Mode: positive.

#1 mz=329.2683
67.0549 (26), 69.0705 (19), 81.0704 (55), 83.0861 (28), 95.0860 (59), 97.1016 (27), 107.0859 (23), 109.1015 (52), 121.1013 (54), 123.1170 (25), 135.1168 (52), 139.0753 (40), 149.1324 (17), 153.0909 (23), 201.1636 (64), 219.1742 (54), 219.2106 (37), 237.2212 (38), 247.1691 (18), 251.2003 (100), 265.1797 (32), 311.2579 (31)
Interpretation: Likely formula C19H36O4 ([M+H]+, ion C19H37O4+). (p = 0.98). Elutes at 590 s.
Peak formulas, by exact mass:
67.0549 = C5H7+
69.0705 = C5H9+
81.0704 = C6H9+
83.0861 = C6H11+
95.0860 = C7H11+
97.1016 = C7H13+
107.0859 = C8H11+
109.1015 = C8H13+
121.1013 = C9H13+
123.1170 = C9H15+
135.1168 = C10H15+
139.0753 = C8H11O2+
149.1324 = C11H17+
153.0909 = C9H13O2+
219.2106 = C16H27+
237.2212 = C16H29O+ (loss of C3H8O3)
251.2003 = C16H27O2+ (loss of C3H10O2)
311.2579 = C19H35O3+ (loss of H2O)

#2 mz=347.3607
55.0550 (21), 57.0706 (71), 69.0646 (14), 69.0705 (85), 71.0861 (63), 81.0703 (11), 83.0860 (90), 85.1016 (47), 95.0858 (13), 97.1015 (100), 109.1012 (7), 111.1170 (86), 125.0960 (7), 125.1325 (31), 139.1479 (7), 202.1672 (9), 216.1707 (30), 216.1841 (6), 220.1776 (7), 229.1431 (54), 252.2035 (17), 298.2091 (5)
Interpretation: Small ions: 139.1479 C10H19+, 125.1325 C9H17+, 125.0960 C8H13O+, 111.1170 C8H15+, 109.1012 C8H13+, 97.1015 C7H13+, 95.0858 C7H11+, 85.1016 C6H13+, 83.0860 C6H11+, 81.0703 C6H9+. No confident formula. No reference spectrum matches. Elutes at 592 s.

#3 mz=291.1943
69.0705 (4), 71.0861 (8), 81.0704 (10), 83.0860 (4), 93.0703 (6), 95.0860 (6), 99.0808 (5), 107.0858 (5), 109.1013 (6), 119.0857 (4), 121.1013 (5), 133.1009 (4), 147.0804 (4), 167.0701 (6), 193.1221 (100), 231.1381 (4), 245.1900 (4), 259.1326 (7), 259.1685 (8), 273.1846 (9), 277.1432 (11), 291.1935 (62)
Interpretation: Candidate ion formulas, none certain: C18H27O3+ (72% of fragment height). Under C18H27O3+: fragments: 273.1846 C18H25O2+, 193.1221 C12H17O2+, 167.0701 C9H11O3+, 147.0804 C10H11O+, 121.1013 C9H13+, 119.0857 C9H11+, 109.1013 C8H13+, 107.0858 C8H11+, 99.0808 C6H11O+, 95.0860 C7H11+, 93.0703 C7H9+, 81.0704 C6H9+, 71.0861 C5H11+. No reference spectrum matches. Elutes at 594 s.

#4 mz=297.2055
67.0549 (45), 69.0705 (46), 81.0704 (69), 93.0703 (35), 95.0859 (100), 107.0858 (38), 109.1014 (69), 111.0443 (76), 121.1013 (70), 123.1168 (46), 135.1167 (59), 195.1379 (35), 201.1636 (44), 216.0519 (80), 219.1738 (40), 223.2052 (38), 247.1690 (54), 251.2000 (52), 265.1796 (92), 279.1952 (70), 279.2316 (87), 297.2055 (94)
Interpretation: Ion formula C17H29O4+; adduct and structure open. A better scan would help confirm this. (p = 0.91). Elutes at 595 s.
Peak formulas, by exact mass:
67.0549 = C5H7+
69.0705 = C5H9+
81.0704 = C6H9+
93.0703 = C7H9+
95.0859 = C7H11+
107.0858 = C8H11+
109.1014 = C8H13+
111.0443 = C6H7O2+
121.1013 = C9H13+
123.1168 = C9H15+
135.1167 = C10H15+
195.1379 = C12H19O2+
201.1636 = C15H21+ (loss of C2H8O4)
219.1738 = C15H23O+ (loss of C2H6O3)
223.2052 = C15H27O+ (loss of C2H2O3)
247.1690 = C16H23O2+ (loss of CH6O2)
251.2000 = C16H27O2+ (loss of CH2O2)
265.1796 = C16H25O3+ (loss of CH4O)
279.1952 = C17H27O3+ (loss of H2O)
297.2055 = C17H29O4+ precursor

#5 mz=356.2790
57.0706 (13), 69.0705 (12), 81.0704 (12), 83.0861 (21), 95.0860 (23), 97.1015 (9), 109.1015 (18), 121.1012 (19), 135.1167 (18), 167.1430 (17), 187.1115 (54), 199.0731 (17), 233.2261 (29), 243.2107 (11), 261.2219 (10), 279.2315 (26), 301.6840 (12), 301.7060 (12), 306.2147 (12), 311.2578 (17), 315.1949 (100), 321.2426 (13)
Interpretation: Likely formula C20H34O4 ([M+NH4]+, ion C20H38NO4+). (p = 0.83). Elutes at 596 s.
Peak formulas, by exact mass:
57.0706 = C4H9+
69.0705 = C5H9+
81.0704 = C6H9+
83.0861 = C6H11+
95.0860 = C7H11+
97.1015 = C7H13+
109.1015 = C8H13+
121.1012 = C9H13+
135.1167 = C10H15+
167.1430 = C11H19O+
187.1115 = C13H15O+
233.2261 = C17H29+
243.2107 = C18H27+
261.2219 = C18H29O+ (loss of C2H9NO3)
279.2315 = C18H31O2+ (loss of C2H7NO2)
311.2578 = C19H35O3+ (loss of CH3NO)
321.2426 = C20H33O3+ (loss of H2O + NH3)

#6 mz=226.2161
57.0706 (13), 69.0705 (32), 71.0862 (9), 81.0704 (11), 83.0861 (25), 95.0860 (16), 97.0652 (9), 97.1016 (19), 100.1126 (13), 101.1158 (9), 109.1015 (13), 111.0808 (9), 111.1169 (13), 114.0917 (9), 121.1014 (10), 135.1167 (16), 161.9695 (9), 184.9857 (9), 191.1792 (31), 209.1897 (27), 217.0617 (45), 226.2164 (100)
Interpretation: Ion formula C14H28NO+; adduct and structure open. Class: Fatty Acyls. (p = 1.00). Elutes at 606 s.
Peak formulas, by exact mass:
57.0706 = C4H9+
69.0705 = C5H9+
71.0862 = C5H11+
81.0704 = C6H9+
83.0861 = C6H11+
95.0860 = C7H11+
97.0652 = C6H9O+
97.1016 = C7H13+
100.1126 = C6H14N+
109.1015 = C8H13+
111.0808 = C7H11O+
111.1169 = C8H15+
114.0917 = C6H12NO+
121.1014 = C9H13+
191.1792 = C14H23+ (loss of H2O + NH3)
209.1897 = C14H25O+ (loss of NH3)
226.2164 = C14H28NO+ precursor

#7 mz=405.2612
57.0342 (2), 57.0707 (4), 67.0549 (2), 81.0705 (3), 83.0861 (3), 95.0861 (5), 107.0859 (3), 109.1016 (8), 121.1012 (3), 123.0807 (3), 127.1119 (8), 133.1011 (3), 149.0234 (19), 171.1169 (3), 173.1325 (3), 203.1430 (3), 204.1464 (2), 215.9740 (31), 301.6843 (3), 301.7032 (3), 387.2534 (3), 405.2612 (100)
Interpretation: Ion formula C22H38NaO5+; adduct and structure open. Class: Benzene and substituted derivatives. Another ion of the same compound would help confirm this. (p = 0.92). Elutes at 610 s.
Peak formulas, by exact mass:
57.0342 = C3H5O+
57.0707 = C4H9+
67.0549 = C5H7+
81.0705 = C6H9+
83.0861 = C6H11+
95.0861 = C7H11+
107.0859 = C8H11+
109.1016 = C8H13+
121.1012 = C9H13+
123.0807 = C8H11O+
127.1119 = C8H15O+
133.1011 = C10H13+
149.0234 = C8H5O3+
171.1169 = C13H15+
173.1325 = C13H17+
203.1430 = C14H19O+
405.2612 = C22H38NaO5+ precursor

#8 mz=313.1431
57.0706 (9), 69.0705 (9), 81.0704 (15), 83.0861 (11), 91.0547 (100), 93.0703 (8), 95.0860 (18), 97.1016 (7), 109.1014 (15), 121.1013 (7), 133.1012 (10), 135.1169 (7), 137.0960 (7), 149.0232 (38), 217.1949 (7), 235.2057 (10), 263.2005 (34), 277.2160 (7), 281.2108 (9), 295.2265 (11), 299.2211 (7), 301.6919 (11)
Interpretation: [M+H]+ of C19H20O4; a weak lead is Benzyl butyl phthalate, CCCCOC(=O)c1ccccc1C(=O)OCc1ccccc1 or something close to it. (p = 0.65). Elutes at 613 s.
Structure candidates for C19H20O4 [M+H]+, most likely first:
12% Benzyl butyl phthalate, CCCCOC(=O)c1ccccc1C(=O)OCc1ccccc1
88% none of these
Peak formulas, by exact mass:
57.0706 = C4H9+
69.0705 = C5H9+
81.0704 = C6H9+
83.0861 = C6H11+
91.0547 = C7H7+
93.0703 = C7H9+
95.0860 = C7H11+
97.1016 = C7H13+
109.1014 = C8H13+
121.1013 = C9H13+
133.1012 = C10H13+
135.1169 = C10H15+
137.0960 = C9H13O+
149.0232 = C8H5O3+

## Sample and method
Source given for the study: Synechococcus and Environmental
Instrument: Q-Exactive HF
Preparation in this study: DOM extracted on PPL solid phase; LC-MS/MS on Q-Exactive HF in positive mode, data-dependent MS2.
Method: Q-Exactive HF, positive mode, MS2
Study: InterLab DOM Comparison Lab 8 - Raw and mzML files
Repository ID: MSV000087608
